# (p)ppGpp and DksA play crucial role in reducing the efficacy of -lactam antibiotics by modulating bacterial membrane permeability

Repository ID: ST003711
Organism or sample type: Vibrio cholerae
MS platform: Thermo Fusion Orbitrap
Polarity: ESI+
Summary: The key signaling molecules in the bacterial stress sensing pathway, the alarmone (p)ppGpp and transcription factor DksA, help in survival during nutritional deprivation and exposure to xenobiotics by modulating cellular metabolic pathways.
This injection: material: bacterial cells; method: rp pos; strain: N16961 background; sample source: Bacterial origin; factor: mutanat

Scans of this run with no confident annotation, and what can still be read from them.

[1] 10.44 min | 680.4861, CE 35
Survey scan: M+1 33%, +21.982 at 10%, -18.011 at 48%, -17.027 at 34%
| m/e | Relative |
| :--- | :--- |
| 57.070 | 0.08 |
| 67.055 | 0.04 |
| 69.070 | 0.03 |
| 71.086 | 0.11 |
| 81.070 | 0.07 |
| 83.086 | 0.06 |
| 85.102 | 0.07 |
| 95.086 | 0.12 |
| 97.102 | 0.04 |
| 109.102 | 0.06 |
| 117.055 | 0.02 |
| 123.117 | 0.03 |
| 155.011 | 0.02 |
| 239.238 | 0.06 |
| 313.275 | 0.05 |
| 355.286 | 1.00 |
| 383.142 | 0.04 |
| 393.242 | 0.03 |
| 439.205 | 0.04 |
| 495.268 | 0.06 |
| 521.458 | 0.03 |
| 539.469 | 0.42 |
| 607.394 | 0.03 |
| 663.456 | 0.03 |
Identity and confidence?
Tentative composition C35H71NO9P+. Class: Glycerophospholipids.
Peaks:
  57.070 C4H9+
  71.086 C5H11+
  81.070 C6H9+
  83.086 C6H11+
  85.102 C6H13+
  95.086 C7H11+
  109.102 C8H13+
  239.238 C16H31O+
  313.275 C19H37O3+
  355.286 C21H39O4+
  539.469 C33H63O5+

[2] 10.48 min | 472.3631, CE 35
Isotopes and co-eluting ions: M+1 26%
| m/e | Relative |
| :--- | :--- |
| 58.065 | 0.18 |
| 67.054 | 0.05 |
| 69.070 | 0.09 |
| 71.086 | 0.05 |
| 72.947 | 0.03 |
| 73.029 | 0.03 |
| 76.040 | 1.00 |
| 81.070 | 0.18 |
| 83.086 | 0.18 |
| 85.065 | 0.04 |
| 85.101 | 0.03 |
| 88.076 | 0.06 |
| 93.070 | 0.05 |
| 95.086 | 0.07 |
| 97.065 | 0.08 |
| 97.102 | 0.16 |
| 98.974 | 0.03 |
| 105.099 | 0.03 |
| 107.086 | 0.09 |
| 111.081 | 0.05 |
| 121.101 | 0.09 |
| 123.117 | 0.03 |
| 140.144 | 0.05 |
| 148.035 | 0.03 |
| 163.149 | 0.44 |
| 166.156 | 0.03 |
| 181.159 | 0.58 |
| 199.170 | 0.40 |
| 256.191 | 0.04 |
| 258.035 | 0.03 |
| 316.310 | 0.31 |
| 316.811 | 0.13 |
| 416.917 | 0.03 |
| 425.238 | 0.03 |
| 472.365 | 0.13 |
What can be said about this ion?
Tentative composition C26H50NO6+.
Peaks:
  58.065 C3H8N+
  67.054 C5H7+
  69.070 C5H9+
  71.086 C5H11+
  76.040 C2H6NO2+
  81.070 C6H9+
  83.086 C6H11+
  88.076 C4H10NO+
  93.070 C7H9+
  95.086 C7H11+
  97.065 C6H9O+
  97.102 C7H13+
  107.086 C8H11+
  111.081 C7H11O+
  121.101 C9H13+
  140.144 C9H18N+
  163.149 C12H19+
  181.159 C12H21O+
  199.170 C12H23O2+
  256.191 C14H26NO3+
  472.365 C26H50NO6+ (precursor)

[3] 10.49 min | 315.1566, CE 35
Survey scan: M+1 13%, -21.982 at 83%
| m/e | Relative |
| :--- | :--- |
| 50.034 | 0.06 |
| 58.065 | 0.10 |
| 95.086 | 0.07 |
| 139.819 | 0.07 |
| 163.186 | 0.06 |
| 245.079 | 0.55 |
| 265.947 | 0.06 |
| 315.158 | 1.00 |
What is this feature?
Ion C17H24NaO4+, likely [M+Na]+ of C17H24O4; structure open. Class: Benzene and substituted derivatives. This scan alone may not settle the call.
Peaks:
  95.086 C7H11+
  245.079 C12H14NaO4+
  315.158 C17H24NaO4+ (precursor)

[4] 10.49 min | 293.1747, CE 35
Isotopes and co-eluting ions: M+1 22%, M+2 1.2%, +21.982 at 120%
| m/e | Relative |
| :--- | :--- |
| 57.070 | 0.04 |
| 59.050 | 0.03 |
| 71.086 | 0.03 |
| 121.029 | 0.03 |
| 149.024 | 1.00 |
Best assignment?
[M+H]+ of C17H24O4; a weak lead is 2-nonoxycarbonylbenzoic acid, CCCCCCCCCOC(=O)c1ccccc1C(=O)O or something close to it. Class: Benzene and substituted derivatives.
Possible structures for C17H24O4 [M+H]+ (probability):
  monoisononyl phthalate, CC(C)CCCCCCOC(=O)c1ccccc1C(=O)O: 0.18
  2-nonoxycarbonylbenzoic acid, CCCCCCCCCOC(=O)c1ccccc1C(=O)O: 0.17
  none of these: 0.65
Peaks:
  149.024 C8H5O3+

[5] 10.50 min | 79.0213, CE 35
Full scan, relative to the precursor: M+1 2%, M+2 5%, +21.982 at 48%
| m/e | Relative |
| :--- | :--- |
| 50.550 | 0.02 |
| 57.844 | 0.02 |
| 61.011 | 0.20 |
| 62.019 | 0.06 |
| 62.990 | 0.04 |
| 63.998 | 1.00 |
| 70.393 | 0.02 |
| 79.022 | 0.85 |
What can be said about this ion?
Best structure, with high confidence: Dimethyl sulfoxide, C[S+](C)[O-] (C2H6OS, [M+H]+).
Possible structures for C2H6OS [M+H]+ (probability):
  Dimethyl sulfoxide, C[S+](C)[O-]: 0.90
  none of these: 0.10
Peaks:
  61.011 C2H5S+
  79.022 C2H7OS+ (precursor)

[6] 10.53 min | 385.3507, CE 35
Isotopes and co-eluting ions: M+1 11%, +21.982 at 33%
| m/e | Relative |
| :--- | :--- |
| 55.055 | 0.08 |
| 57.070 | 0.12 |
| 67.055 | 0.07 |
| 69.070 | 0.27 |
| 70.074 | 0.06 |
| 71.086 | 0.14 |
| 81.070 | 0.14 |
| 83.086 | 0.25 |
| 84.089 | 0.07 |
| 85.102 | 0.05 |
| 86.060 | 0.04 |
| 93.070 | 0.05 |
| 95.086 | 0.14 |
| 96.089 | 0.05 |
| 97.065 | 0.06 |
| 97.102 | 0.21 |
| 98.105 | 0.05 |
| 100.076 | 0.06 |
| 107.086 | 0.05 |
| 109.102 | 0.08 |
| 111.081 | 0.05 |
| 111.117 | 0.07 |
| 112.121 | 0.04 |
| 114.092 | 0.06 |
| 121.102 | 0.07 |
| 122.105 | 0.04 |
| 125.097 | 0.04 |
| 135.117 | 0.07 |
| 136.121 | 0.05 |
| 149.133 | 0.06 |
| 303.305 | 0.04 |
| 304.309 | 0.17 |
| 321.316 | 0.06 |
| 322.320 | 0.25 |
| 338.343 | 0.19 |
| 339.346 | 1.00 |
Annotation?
Ion C23H46NO3+, likely [M+H]+ of C23H45NO3; structure open. What was isolated is the M+1 isotope of that ion.

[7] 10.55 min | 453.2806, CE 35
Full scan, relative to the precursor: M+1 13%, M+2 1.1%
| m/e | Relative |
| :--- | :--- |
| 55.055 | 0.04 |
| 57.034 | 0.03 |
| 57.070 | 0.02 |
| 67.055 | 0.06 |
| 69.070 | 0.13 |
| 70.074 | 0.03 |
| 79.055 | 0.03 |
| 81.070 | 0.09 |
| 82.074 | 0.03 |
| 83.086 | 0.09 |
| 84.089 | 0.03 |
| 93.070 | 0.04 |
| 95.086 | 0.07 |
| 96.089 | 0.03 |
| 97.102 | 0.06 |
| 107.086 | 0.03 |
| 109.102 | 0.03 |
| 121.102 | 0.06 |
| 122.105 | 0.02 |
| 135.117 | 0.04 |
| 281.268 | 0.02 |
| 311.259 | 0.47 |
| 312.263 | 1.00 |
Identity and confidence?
Composition C21H43NO7P+; not identified further. What was isolated is the M+1 isotope of that ion.

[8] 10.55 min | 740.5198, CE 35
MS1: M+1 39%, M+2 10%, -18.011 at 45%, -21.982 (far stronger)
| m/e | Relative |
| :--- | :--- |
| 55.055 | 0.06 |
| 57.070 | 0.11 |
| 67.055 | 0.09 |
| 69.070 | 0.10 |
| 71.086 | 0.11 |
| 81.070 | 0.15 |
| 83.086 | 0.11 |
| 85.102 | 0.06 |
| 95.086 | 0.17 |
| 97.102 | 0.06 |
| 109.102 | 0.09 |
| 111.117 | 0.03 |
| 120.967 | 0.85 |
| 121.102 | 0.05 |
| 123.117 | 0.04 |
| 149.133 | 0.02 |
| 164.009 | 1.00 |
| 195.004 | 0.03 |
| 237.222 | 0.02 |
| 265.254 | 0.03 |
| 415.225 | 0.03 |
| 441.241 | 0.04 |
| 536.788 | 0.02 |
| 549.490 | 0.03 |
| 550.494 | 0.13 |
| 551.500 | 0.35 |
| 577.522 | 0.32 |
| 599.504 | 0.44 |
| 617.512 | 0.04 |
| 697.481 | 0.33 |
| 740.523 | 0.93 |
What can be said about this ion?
Ion C39H76NNaO8P+, likely [M+Na]+ of C39H76NO8P; structure open. Class: Glycerophospholipids.
Peaks:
  55.055 C4H7+
  57.070 C4H9+
  67.055 C5H7+
  69.070 C5H9+
  71.086 C5H11+
  81.070 C6H9+
  83.086 C6H11+
  85.102 C6H13+
  95.086 C7H11+
  97.102 C7H13+
  109.102 C8H13+
  121.102 C9H13+
  123.117 C9H15+
  164.009 C2H8NNaO4P+
  577.522 C37H69O4+
  599.504 C37H68NaO4+
  697.481 C37H71NaO8P+
  740.523 C39H76NNaO8P+ (precursor)

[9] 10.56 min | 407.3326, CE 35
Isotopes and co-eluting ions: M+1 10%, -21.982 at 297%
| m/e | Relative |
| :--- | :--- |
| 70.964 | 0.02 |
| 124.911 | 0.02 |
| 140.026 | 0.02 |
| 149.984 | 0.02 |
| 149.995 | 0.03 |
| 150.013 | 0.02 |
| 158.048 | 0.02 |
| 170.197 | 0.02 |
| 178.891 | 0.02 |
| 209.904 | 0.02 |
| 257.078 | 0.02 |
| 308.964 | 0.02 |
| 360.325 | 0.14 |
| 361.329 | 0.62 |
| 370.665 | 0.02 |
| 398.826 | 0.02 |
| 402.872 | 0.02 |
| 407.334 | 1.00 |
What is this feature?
Composition C23H45NNaO3+; not identified further. What was isolated is the M+1 isotope of that ion.

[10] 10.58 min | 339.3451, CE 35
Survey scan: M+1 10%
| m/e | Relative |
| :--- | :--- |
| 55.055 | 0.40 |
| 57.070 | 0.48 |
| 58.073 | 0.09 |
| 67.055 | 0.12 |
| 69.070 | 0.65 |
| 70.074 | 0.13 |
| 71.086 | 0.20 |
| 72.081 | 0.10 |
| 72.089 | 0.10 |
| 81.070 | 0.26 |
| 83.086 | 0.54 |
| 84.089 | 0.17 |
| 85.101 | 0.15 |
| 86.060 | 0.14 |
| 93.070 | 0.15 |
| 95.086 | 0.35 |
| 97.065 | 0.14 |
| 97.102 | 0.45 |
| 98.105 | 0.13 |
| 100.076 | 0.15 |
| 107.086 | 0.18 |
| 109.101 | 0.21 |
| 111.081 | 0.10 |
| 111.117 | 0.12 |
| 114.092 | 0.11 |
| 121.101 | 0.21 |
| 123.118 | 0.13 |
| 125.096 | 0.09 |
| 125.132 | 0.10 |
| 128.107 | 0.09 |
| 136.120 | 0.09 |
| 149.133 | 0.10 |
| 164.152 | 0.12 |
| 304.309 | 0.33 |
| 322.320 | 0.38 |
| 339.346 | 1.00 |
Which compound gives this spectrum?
A weak lead: FA 22:1 amide, C22H43NO, [M+H]+. What was isolated is the M+1 isotope of that ion.

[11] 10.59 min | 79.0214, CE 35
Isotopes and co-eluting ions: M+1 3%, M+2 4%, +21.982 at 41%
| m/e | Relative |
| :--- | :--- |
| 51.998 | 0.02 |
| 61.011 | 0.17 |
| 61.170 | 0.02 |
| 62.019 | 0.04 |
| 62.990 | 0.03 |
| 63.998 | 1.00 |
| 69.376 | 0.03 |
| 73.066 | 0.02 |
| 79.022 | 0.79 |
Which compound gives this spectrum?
Likely Dimethyl sulfoxide, C[S+](C)[O-] (C2H6OS, [M+H]+). This scan alone may not settle the call.
Possible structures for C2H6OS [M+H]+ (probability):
  Dimethyl sulfoxide, C[S+](C)[O-]: 0.84
  none of these: 0.16
Peaks:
  61.011 C2H5S+
  79.022 C2H7OS+ (precursor)

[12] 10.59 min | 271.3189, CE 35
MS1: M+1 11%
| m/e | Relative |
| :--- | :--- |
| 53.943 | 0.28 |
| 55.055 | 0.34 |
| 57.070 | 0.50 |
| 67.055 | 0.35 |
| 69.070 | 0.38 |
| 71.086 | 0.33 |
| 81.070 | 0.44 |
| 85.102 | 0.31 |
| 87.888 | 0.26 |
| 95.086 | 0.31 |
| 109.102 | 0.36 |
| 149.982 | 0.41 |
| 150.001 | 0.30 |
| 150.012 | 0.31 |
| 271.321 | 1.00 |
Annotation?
Tentative composition C18H40N+. What was isolated is the M+1 isotope of that ion.

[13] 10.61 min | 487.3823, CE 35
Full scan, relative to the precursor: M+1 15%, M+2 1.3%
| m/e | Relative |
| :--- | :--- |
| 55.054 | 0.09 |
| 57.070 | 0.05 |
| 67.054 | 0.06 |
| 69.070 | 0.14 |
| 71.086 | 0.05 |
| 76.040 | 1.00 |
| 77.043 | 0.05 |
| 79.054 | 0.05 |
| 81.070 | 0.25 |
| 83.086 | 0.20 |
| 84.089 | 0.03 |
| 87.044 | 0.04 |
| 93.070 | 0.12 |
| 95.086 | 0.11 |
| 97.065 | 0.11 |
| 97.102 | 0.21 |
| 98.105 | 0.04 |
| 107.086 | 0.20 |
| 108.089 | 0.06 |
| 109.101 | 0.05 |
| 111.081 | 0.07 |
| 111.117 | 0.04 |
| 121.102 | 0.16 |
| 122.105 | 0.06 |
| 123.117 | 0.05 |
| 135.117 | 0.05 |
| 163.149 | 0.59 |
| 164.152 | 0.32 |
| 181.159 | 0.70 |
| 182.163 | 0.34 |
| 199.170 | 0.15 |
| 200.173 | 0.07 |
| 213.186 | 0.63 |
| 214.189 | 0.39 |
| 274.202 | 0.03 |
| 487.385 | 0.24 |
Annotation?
By mass alone: 163.149 C12H19+, 121.102 C9H13+, 111.081 C7H11O+, 107.086 C8H11+, 97.102 C7H13+, 97.065 C6H9O+, 95.086 C7H11+, 93.070 C7H9+, 83.086 C6H11+, 81.070 C6H9+, 79.054 C6H7+, 76.040 C2H6NO2+, 69.070 C5H9+, 67.054 C5H7+, 57.070 C4H9+, 55.054 C4H7+. No formula scored well. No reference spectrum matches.

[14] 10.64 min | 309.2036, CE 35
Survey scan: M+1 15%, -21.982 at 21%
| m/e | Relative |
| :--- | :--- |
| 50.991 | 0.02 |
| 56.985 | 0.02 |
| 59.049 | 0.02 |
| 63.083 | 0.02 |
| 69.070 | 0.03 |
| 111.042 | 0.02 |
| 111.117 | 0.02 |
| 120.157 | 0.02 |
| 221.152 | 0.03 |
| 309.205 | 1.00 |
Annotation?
Tentatively 2,2,4-Trimethyl-1,3-pentadienol diisobutyrate, CC(C)C(=O)OCC(C)(C)C(OC(=O)C(C)C)C(C)C (C16H30O4, [M+Na]+). Class: Carboxylic acids and derivatives.
Possible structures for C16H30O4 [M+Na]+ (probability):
  2,2,4-Trimethyl-1,3-pentadienol diisobutyrate, CC(C)C(=O)OCC(C)(C)C(OC(=O)C(C)C)C(C)C: 0.64
  2,4,4-trimethylpentane-1,3-diyl bis(2-methylpropanoate), CC(C)C(=O)OCC(C)C(OC(=O)C(C)C)C(C)(C)C: 0.09
  CCCC(=O)OC(C(C)C)C(C)(C)COC(=O)C(C)C: 0.04
  [2,2,4-trimethyl-3-(2-methylpropanoyloxy)pentyl] butanoate, CCCC(=O)OCC(C)(C)C(OC(=O)C(C)C)C(C)C: 0.03
  none of these: 0.20
Peaks:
  59.049 C3H7O+
  69.070 C5H9+
  111.042 C4H8NaO2+
  111.117 C8H15+
  221.152 C12H22NaO2+
  309.205 C16H30NaO4+ (precursor)

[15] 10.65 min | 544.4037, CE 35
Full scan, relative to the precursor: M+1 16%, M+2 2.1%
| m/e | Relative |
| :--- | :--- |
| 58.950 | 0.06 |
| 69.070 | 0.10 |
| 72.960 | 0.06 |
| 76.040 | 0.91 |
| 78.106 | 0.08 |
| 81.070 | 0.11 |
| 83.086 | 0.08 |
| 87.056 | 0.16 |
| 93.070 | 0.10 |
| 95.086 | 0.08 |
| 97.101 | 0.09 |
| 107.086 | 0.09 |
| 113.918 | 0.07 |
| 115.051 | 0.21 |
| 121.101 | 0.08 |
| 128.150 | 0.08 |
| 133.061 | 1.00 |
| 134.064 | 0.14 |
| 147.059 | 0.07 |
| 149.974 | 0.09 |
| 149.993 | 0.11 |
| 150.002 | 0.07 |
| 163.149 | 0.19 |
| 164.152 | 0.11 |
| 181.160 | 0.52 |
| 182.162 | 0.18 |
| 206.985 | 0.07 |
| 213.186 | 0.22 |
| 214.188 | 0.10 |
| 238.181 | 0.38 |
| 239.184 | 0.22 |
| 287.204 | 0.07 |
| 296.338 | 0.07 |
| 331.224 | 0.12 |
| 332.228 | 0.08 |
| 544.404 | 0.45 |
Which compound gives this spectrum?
Ion C29H55N2O7+, likely [M+H]+ of C29H54N2O7; structure open. Class: Carboxylic acids and derivatives. What was isolated is the M+1 isotope of that ion.

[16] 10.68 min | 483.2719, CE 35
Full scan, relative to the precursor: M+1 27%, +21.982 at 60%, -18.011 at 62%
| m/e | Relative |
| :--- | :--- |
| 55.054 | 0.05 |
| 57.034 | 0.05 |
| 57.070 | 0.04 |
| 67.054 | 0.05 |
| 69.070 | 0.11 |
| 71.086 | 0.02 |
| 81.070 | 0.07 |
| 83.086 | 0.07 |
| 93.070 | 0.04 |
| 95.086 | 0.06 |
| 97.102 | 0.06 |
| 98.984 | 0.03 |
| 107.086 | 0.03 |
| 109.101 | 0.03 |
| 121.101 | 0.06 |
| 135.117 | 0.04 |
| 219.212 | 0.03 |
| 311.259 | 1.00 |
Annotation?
A weak lead: LPG 16:1, C22H43O9P, [M+H]+.
Peaks:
  55.054 C4H7+
  57.034 C3H5O+
  57.070 C4H9+
  67.054 C5H7+
  69.070 C5H9+
  81.070 C6H9+
  83.086 C6H11+
  95.086 C7H11+
  97.102 C7H13+
  121.101 C9H13+
  135.117 C10H15+
  311.259 C19H35O3+
